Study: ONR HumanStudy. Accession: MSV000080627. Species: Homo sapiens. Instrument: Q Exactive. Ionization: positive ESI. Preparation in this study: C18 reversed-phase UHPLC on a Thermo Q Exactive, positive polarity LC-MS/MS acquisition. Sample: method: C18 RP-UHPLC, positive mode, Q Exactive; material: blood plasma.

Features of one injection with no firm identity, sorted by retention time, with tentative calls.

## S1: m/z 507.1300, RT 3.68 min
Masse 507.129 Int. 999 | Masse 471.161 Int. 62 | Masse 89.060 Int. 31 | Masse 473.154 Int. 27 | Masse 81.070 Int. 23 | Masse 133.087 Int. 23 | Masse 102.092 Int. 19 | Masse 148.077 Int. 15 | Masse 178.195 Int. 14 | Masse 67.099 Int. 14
Small ions: 102.092 C5H12NO+, 89.060 C4H9O2+, 81.070 C6H9+. Possible markers: 89.060 (polyethylene glycol unit).

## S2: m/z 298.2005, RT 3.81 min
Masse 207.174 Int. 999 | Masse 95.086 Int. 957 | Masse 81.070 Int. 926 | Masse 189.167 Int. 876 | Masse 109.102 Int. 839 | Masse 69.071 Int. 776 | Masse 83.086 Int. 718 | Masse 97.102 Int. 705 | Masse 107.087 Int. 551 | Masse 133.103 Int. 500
Ion formula probably C16H28NO4+.
Assigned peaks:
  69.071 = C5H9+
  81.070 = C6H9+
  83.086 = C6H11+
  95.086 = C7H11+
  97.102 = C7H13+
  207.174 = C14H23O+ (loss of C2H5NO3)

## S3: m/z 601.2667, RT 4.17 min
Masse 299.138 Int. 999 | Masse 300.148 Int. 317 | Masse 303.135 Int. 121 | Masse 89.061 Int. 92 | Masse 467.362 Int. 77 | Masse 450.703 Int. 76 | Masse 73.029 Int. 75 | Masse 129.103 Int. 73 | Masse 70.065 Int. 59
Ion C33H37N4O7+, likely [M+H]+ of C33H36N4O7; structure open. Likely class: Tetrapyrroles and derivatives.
Assigned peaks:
  70.065 = C4H8N+
  73.029 = C3H5O2+
  129.103 = C6H13N2O+
  299.138 = C17H19N2O3+
  300.148 = C20H18N3+
  303.135 = C16H19N2O4+

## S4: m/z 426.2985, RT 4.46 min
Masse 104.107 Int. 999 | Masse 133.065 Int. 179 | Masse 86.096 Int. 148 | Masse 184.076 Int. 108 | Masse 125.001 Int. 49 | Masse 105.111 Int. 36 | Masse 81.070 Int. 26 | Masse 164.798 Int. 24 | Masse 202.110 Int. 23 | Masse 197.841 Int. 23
A weak lead: LPC O-12:0, C20H44NO6P, [M+H]+.
Assigned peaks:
  86.096 = C5H12N+
  104.107 = C5H14NO+
  133.065 = C9H9O+

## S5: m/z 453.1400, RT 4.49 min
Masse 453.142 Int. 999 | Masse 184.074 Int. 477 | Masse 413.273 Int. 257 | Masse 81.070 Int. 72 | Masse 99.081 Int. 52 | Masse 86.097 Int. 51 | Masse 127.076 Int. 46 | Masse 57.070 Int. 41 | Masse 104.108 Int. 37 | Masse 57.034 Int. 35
Small ions: 104.108 C5H14NO+, 99.081 C6H11O+, 86.097 C5H12N+, 81.070 C6H9+, 57.070 C4H9+, 57.034 C3H5O+.

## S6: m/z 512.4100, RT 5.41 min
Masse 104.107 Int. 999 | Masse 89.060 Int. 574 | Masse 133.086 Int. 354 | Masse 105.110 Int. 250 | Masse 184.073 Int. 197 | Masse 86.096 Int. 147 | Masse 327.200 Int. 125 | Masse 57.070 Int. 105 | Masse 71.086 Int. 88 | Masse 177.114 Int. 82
Small ions: 104.107 C5H14NO+, 89.060 C4H9O2+, 86.096 C5H12N+, 71.086 C5H11+, 57.070 C4H9+. Possible markers: 104.107 (choline), 89.060 (polyethylene glycol unit).

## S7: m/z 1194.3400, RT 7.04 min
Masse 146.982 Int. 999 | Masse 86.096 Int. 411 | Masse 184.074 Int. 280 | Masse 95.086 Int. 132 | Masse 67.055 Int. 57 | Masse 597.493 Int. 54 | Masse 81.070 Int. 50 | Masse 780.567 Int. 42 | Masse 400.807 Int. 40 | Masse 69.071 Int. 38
Small ions: 95.086 C7H11+, 86.096 C5H12N+, 67.055 C5H7+.

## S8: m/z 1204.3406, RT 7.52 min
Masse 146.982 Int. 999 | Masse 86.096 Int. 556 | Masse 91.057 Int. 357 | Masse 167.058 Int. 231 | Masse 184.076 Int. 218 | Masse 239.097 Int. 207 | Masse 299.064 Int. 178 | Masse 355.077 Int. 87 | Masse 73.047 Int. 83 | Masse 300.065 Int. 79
Small ions: 86.096 C5H12N+.

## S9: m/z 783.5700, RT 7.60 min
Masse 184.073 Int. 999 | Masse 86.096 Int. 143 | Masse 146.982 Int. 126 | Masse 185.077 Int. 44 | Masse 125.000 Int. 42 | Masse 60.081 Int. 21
Ion formula probably C42H82NNaO8P+. What was isolated is the M+1 isotope of that ion.
